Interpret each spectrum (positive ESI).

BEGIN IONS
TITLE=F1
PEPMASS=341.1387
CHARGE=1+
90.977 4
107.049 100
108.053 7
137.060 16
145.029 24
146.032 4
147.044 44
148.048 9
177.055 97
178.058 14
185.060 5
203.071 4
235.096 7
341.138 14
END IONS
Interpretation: [M+H]+ of C20H20O5; best candidate, uncertain: COc1cc(C=CC(=O)CC(=O)CCc2ccc(O)cc2)ccc1O. RT = 275 s.
Candidates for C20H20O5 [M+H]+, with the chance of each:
  COc1cc(C=CC(=O)CC(=O)CCc2ccc(O)cc2)ccc1O: 0.53
  not listed: 0.47
Annotated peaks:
  107.049 C7H7O+
  137.060 C8H9O2+
  145.029 C9H5O2+ loss of C11H16O3
  147.044 C9H7O2+ loss of C11H14O3
  177.055 C10H9O3+ loss of C10H12O2
  185.060 C12H9O2+ loss of C8H12O3
  203.071 C12H11O3+ loss of C8H10O2
  235.096 C13H15O4+ loss of C7H6O
  341.138 C20H21O5+ (precursor)

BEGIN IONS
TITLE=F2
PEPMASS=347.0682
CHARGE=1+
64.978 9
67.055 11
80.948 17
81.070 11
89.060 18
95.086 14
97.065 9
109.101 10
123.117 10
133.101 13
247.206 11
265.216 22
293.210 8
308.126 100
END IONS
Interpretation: By mass alone: 133.101 C10H13+, 123.117 C9H15+, 109.101 C8H13+, 97.065 C6H9O+, 95.086 C7H11+, 89.060 C4H9O2+, 81.070 C6H9+, 67.055 C5H7+. Possible markers: 89.060 (polyethylene glycol unit). RT = 275 s

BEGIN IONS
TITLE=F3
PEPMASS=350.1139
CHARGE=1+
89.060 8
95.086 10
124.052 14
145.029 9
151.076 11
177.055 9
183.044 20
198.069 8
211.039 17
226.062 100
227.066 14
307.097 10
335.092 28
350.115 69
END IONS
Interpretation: Ion C19H16N3O4+, likely [M+H]+ of C19H15N3O4; structure open. RT = 283 s.
Annotated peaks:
  124.052 C7H8O2+•
  145.029 C9H5O2+
  151.076 C9H11O2+ loss of C10H5N3O2
  177.055 C10H9O3+ loss of C9H7N3O
  183.044 C12H7O2+ loss of C7H9N3O2
  211.039 C13H7O3+ loss of C6H9N3O
  226.062 C14H10O3+•
  350.115 C19H16N3O4+ (precursor)

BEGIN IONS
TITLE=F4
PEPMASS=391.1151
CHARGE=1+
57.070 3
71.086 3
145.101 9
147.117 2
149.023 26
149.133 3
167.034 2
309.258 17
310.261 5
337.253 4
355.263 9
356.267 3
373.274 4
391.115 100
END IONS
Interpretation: Ion formula probably C21H20NaO6+. RT = 284 s

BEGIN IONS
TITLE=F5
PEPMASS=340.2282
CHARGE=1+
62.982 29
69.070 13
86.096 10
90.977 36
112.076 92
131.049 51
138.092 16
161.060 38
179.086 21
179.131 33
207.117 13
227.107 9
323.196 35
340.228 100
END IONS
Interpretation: Composition C17H35NNaO2S+; not identified further. This ion alone may not settle the call. RT = 326 s

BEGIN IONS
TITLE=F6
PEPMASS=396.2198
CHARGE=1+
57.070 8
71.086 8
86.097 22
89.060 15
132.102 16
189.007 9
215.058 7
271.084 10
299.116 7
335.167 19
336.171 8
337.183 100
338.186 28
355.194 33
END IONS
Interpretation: By mass alone: 132.102 C6H14NO2+, 89.060 C4H9O2+, 86.097 C5H12N+, 71.086 C5H11+, 57.070 C4H9+. Possible markers: 86.097 (leucine or isoleucine immonium). Formula candidates: C21H34NO4S+ (61% of fragment height). RT = 358 s

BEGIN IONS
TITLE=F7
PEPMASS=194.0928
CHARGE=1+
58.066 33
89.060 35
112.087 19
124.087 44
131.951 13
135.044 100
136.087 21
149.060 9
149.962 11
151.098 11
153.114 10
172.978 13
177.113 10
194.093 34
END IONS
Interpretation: Ion formula probably C9H12N3O2+. This spectrum alone may not be enough to confirm it. RT = 497 s.
Annotated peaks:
  58.066 C3H8N+ loss of C6H4N2O2
  112.087 C5H10N3+ loss of C4H2O2
  124.087 C6H10N3+ loss of C3H2O2
  135.044 C8H7O2+ loss of CH5N3
  136.087 C7H10N3+ loss of C2H2O2
  194.093 C9H12N3O2+ (precursor)

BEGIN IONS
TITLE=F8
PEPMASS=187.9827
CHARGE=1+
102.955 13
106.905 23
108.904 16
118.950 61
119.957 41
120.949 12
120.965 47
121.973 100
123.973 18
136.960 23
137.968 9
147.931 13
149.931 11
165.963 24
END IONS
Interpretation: Likely inorganic or metal-containing ion. RT = 501 s
